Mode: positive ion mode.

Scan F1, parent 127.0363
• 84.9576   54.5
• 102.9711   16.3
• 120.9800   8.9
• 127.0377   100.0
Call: Reads as inorganic or metal-containing ion. Eluted at 37 s.

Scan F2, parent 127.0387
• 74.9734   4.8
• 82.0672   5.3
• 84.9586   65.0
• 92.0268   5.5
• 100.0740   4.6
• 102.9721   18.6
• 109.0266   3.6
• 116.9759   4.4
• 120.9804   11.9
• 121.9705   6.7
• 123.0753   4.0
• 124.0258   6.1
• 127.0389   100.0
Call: Ion formula probably C6H7O3+. Eluted at 41 s.

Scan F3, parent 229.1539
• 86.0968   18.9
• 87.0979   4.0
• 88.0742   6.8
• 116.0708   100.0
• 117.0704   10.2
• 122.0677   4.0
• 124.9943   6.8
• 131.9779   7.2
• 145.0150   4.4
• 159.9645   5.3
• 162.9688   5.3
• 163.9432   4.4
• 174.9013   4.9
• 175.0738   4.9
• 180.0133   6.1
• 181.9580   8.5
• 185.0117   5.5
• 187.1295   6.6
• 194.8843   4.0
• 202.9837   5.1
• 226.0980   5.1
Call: C11H21N2O3+; most likely C11H20N2O3 as [M+H]+. No structure assigned. Likely class: Carboxylic acids and derivatives. Eluted at 61 s.
Peak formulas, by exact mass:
86.0968: C5H12N+
116.0708: C5H10NO2+
117.0704: C9H9+

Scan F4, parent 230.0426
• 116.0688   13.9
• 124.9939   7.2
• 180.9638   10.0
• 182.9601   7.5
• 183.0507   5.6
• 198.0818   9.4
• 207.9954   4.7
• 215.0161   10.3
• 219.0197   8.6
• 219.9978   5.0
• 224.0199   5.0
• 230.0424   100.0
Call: Ion formula probably C10H9NNaO4+. This ion alone may not settle the call. Eluted at 92 s.

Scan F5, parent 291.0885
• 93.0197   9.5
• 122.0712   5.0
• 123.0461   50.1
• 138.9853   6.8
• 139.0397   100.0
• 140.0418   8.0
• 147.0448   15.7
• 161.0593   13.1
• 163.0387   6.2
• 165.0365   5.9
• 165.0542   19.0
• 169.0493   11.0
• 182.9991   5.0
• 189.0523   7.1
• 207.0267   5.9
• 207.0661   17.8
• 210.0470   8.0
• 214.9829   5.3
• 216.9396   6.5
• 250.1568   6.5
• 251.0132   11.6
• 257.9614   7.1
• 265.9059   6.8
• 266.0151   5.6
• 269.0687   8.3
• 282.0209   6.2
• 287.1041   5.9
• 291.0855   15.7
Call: C15H15O6+; most likely C15H14O6 as [M+H]+. No structure assigned. A better scan would help confirm this. Eluted at 100 s.
Peak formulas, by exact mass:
139.0397: C7H7O3+
147.0448: C9H7O2+
161.0593: C10H9O2+
163.0387: C9H7O3+
165.0542: C9H9O3+
169.0493: C8H9O4+
207.0661: C11H11O4+ loss of C4H4O2
291.0855: C15H15O6+ (precursor)
Possible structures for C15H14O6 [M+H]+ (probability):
epicatechin, Oc1cc(O)c2c(c1)OC(c1ccc(O)c(O)c1)C(O)C2 (21%)
3`,4,4`,5,7-Pentahydroxyflavan, Oc1cc(O)c2c(c1)OC(c1ccc(O)c(O)c1)CC2O (4%)
none of these (75%)

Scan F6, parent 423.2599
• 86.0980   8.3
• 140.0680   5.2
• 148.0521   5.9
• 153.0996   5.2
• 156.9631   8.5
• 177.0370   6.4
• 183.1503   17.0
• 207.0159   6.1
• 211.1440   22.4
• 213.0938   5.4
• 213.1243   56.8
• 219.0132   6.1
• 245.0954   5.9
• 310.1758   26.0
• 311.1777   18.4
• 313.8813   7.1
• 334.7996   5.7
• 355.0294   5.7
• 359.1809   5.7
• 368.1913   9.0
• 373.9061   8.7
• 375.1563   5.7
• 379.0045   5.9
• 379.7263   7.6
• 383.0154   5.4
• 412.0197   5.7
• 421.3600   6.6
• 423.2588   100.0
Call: Ion formula probably C21H35N4O5+. Eluted at 113 s.
Peak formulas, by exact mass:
183.1503: C10H19N2O+
211.1440: C11H19N2O2+
213.1243: C10H17N2O3+
310.1758: C15H24N3O4+
311.1777: C19H23N2O2+
423.2588: C21H35N4O5+ (precursor)
Possible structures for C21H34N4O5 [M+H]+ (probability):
CCC(C)C(N)C(=O)N1CCCC1C(=O)N1CCCC1C(=O)N1CCCC1C(=O)O (in silico) (6%)
CC(C)CC(N)C(=O)N1CCCC1C(=O)N1CCCC1C(=O)N1CCCC1C(=O)O (in silico) (4%)
none of these (90%)

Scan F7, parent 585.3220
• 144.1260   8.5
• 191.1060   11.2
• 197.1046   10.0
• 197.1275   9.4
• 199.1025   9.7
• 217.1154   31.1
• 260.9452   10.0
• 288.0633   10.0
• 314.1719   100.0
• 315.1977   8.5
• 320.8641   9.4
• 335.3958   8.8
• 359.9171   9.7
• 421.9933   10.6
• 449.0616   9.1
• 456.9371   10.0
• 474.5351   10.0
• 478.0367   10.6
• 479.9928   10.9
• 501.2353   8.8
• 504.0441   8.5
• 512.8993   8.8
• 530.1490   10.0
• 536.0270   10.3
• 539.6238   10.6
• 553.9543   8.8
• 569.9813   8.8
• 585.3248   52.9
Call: C26H45N6O9+; most likely C26H44N6O9 as [M+H]+. No structure assigned. Likely class: Polypeptides. A better scan would help confirm this. Eluted at 114 s.
Peak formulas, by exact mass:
191.1060: C12H15O2+
197.1275: C10H17N2O2+
199.1025: C4H15N4O5+
314.1719: C14H24N3O5+
585.3248: C26H45N6O9+ (precursor)
Possible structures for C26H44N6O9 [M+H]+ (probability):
CC(N)C(=O)NC(C(=O)NC(C(=O)N1CCCC1C(=O)N1CCCC1C(=O)NC(C(=O)O)C(C)O)C(C)O)C(C)C (in silico) (12%)
none of these (88%)

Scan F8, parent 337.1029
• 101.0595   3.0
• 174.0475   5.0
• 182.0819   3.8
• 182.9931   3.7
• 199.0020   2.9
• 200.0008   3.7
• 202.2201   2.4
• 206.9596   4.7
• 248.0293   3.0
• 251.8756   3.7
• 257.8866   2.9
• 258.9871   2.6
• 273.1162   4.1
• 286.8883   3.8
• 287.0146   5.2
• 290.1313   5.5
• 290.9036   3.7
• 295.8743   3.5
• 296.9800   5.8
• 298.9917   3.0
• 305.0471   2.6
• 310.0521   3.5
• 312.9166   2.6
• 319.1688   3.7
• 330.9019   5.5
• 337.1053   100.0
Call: Ion formula C18H18NaO5+; adduct and structure open. This ion alone may not settle the call. Eluted at 116 s.

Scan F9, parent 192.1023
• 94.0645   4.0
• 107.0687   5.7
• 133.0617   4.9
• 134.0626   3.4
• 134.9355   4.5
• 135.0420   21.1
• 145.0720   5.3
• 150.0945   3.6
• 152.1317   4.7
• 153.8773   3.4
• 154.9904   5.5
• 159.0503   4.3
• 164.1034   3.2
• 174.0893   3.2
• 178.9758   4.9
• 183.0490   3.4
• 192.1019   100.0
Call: Ion formula probably C11H14NO2+. Eluted at 123 s.

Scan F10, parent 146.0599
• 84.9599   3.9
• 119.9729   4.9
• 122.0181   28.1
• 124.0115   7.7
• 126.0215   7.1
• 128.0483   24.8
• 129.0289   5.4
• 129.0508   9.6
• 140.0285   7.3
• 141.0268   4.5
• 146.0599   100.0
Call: Ion formula probably C9H8NO+. A better scan would help confirm this. Eluted at 129 s.

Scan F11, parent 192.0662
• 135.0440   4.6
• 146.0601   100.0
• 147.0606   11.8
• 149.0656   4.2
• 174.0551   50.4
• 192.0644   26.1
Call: Tentatively 5-hydroxyindole-3-acetic acid, O=C(O)Cc1c[nH]c2ccc(O)cc12 (C10H9NO3, [M+H]+). Likely class: Indoles and derivatives. Eluted at 131 s.
Peak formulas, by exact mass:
135.0440: C8H7O2+ loss of C2H3NO
146.0601: C9H8NO+ loss of CH2O2
174.0551: C10H8NO2+ loss of H2O
192.0644: C10H10NO3+ (precursor)
Possible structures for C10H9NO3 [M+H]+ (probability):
5-hydroxyindole-3-acetic acid, O=C(O)Cc1c[nH]c2ccc(O)cc12 (53%)
(2-oxo-2,3-dihydro-1H-indol-3-yl)acetic acid, O=C(O)CC1C(O)=Nc2ccccc21 (7%)
none of these (40%)

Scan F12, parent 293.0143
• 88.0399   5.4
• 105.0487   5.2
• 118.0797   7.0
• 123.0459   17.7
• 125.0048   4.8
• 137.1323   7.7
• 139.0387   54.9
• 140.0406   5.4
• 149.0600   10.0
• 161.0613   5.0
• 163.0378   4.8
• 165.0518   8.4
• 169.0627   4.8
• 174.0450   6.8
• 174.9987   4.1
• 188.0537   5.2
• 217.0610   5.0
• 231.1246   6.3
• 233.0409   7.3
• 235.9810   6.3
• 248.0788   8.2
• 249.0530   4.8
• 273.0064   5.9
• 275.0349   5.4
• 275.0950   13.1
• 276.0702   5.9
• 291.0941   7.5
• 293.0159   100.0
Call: Ion formula probably C9H10N4NaO2S2+. A better scan would help confirm this. Eluted at 133 s.

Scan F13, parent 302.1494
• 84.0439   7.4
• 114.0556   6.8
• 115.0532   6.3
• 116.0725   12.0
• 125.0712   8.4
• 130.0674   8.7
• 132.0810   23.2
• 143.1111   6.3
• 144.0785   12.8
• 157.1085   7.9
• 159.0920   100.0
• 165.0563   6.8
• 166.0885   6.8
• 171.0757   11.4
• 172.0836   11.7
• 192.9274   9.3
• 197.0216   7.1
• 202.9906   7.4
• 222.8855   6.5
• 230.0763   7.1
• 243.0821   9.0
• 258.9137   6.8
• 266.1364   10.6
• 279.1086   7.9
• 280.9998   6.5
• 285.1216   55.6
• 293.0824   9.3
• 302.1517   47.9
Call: Tentatively trp-pro, NC(Cc1c[nH]c2ccccc12)C(=O)N1CCCC1C(=O)O or a related isomer (C16H19N3O3, [M+H]+). Likely class: Carboxylic acids and derivatives. Eluted at 140 s.
Peak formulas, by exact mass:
84.0439: C4H6NO+
114.0556: C5H8NO2+
115.0532: C9H7+
125.0712: C6H9N2O+
132.0810: C9H10N+
159.0920: C10H11N2+
171.0757: C7H11N2O3+
285.1216: C16H17N2O3+ loss of NH3
302.1517: C16H20N3O3+ (precursor)
Possible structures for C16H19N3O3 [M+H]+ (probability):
trp-pro, NC(Cc1c[nH]c2ccccc12)C(=O)N1CCCC1C(=O)O (45%)
NC(Cc1cc2ccccc2[nH]1)C(=O)N1CCCC1C(=O)O (6%)
COC(=O)C1(NC(=O)C(N)Cc2c[nH]c3ccccc23)CC1 (6%)
none of these (43%)

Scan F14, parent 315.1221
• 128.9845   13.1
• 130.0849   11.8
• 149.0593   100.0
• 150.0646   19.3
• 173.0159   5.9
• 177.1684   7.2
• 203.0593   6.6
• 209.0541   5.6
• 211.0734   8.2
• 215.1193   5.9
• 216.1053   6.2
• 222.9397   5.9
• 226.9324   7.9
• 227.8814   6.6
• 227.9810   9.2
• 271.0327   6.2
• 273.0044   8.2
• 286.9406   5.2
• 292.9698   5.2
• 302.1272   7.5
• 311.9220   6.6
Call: Ion formula probably C18H19O5+. A better scan would help confirm this. Eluted at 144 s.
Peak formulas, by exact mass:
149.0593: C9H9O2+

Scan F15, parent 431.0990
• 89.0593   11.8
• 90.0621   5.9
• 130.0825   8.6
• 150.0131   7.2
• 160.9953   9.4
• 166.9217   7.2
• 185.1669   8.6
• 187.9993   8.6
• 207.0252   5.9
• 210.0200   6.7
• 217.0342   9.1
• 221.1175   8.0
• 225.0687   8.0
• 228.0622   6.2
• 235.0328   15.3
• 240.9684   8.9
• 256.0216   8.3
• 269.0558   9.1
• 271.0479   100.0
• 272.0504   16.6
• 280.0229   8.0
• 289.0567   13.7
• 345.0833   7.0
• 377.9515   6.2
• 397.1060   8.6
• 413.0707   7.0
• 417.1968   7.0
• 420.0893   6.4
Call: Ion formula probably C21H19O10+. A better scan would help confirm this. Much of the strong signal is not assigned to this ion. Eluted at 145 s.

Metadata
Organism or sample type: Homo sapiens
Mass spectrometer: impact
Sample metadata: extract: ethanol-water (9:1); method: C18 reverse phase, ESI positive, Maxis Impact HD; clinical group: healthy; material: feces; time: day 12
Project: Malawi Legume Study
Keywords: Stool, metabolomics
